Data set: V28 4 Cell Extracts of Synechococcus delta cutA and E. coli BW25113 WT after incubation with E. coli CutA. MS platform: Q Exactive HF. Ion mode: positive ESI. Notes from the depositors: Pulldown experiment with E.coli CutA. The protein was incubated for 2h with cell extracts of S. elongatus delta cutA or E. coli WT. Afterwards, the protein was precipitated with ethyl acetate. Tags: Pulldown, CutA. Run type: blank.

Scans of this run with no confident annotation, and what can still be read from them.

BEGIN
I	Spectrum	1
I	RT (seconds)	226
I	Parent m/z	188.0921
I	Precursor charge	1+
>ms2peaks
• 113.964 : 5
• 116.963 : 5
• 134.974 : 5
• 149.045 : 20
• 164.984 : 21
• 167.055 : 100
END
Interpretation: Reads as siloxane background ion. Confidence 0.95.

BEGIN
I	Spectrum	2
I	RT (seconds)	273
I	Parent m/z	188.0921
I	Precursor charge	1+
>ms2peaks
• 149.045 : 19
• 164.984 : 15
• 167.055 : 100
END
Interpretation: Reads as siloxane background ion. Confidence 0.95.

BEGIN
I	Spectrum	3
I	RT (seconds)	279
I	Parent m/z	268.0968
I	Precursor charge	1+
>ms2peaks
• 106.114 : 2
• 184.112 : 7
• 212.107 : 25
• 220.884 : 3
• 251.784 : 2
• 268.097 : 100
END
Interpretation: Composition C16H14NO3+; not identified further. Confidence 0.92.
Peak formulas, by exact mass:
  184.112: C13H14N+ (C3O3 lost)
  212.107: C14H14NO+ (C2O2 lost)
  268.097: C16H14NO3+ (precursor)
Candidates, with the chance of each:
  Coumarin 343, O=C(O)c1cc2cc3c4c(c2oc1=O)CCCN4CCC3 as [M+H-H2O]+ 0.30
  4-methoxy-2-(4-methylphenyl)-1-oxidoindol-1-ium-3-one, COc1cccc2c1C(=O)C(c1ccc(C)cc1)=[N+]2[O-] as [M+H]+ 0.03
  none of these 0.67

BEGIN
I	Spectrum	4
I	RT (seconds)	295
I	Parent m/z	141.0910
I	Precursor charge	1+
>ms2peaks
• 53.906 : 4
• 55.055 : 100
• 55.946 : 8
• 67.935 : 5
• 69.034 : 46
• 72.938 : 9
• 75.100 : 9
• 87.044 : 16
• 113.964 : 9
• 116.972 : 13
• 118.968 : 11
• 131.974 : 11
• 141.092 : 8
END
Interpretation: Tentative composition C8H13O2+. This ion alone may not settle the call. Confidence 0.90.
Peak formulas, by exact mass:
  55.055: C4H7+ (C4H6O2 lost)
  69.034: C4H5O+ (C4H8O lost)
  87.044: C4H7O2+ (C4H6 lost)
  141.092: C8H13O2+ (precursor)

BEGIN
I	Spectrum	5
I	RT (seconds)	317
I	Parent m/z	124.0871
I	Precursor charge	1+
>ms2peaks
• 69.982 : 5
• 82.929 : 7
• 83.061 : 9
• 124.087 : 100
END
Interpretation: Tentative composition C6H10N3+. A better scan would help confirm this.

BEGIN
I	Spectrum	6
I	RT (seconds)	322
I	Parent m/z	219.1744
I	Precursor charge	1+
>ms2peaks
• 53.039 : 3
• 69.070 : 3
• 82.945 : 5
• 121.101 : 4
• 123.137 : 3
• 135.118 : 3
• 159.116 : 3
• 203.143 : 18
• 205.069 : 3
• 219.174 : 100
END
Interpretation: C15H23O+; most likely C15H22O as [M+H]+. No structure assigned. Confidence 0.80.
Peak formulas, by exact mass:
  53.039: C4H5+
  69.070: C5H9+
  121.101: C9H13+ (C6H10O lost)
  135.118: C10H15+ (C5H8O lost)
  159.116: C12H15+ (C3H8O lost)
  203.143: C14H19O+ (CH4 lost)
  219.174: C15H23O+ (precursor)

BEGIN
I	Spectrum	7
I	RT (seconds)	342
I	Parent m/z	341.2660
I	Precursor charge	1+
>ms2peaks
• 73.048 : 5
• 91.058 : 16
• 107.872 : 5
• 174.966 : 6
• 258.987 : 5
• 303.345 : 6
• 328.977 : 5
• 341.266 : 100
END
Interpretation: Composition C18H38NaO4+; not identified further. This ion alone may not settle the call.

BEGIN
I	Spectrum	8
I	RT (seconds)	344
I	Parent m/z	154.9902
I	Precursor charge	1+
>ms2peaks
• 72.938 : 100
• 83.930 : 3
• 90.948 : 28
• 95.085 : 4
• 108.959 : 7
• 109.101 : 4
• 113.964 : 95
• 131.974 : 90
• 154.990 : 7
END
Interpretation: Reads as inorganic or metal-containing ion. Confidence 0.80.

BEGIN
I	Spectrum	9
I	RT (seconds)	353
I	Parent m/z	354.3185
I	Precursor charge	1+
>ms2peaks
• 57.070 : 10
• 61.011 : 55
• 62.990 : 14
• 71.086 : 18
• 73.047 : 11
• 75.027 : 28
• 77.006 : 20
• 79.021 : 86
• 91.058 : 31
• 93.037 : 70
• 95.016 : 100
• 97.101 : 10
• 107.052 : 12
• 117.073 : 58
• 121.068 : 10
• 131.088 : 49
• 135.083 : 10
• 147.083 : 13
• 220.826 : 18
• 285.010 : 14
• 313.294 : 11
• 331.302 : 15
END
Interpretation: No formula scored well. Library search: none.

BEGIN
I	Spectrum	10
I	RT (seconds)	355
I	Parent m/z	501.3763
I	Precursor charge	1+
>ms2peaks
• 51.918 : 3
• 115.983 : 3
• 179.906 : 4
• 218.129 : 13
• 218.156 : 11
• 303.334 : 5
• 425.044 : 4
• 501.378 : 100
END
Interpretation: Tentative composition C26H54NaO7+. This ion alone may not settle the call.

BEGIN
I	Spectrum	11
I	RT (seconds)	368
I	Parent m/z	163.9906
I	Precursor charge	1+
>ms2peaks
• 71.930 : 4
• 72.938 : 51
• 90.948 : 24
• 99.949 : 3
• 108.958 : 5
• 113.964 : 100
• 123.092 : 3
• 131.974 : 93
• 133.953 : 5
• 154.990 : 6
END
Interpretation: Reads as inorganic or metal-containing ion. Confidence 0.80.

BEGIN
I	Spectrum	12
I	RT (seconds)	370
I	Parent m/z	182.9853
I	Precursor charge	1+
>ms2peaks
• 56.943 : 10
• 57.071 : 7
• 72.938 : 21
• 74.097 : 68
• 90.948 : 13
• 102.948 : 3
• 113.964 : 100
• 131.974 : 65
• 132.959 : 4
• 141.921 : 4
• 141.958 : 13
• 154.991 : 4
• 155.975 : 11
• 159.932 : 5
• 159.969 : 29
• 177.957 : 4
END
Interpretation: Reads as inorganic or metal-containing ion. Confidence 0.80.

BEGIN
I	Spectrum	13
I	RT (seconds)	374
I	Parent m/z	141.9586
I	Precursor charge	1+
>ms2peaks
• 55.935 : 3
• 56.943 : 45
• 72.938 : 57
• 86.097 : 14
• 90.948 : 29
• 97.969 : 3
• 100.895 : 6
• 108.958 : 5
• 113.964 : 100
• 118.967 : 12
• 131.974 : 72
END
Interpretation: Reads as inorganic or metal-containing ion. Confidence 0.80.

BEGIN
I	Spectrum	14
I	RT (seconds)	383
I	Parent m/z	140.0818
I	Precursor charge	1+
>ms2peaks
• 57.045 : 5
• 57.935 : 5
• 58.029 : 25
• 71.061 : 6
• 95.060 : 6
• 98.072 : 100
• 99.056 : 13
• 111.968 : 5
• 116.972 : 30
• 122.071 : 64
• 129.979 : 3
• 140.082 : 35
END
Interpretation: C6H10N3O+; most likely C6H9N3O as [M+H]+. No structure assigned. Confidence 0.83.
Peak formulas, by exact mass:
  57.045: C2H5N2+ (C4H5NO lost)
  58.029: C2H4NO+ (C4H6N2 lost)
  71.061: C3H7N2+ (C3H3NO lost)
  95.060: C5H7N2+ (CH3NO lost)
  98.072: C4H8N3+ (C2H2O lost)
  99.056: C4H7N2O+ (C2H3N lost)
  122.071: C6H8N3+ (H2O lost)
  140.082: C6H10N3O+ (precursor)

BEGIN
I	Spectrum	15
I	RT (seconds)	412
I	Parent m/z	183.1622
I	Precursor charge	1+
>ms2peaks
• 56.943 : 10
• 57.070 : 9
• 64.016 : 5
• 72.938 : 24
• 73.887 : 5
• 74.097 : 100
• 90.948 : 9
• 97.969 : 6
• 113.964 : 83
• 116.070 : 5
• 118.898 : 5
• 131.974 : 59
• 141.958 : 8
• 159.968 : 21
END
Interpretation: No formula scored well. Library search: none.
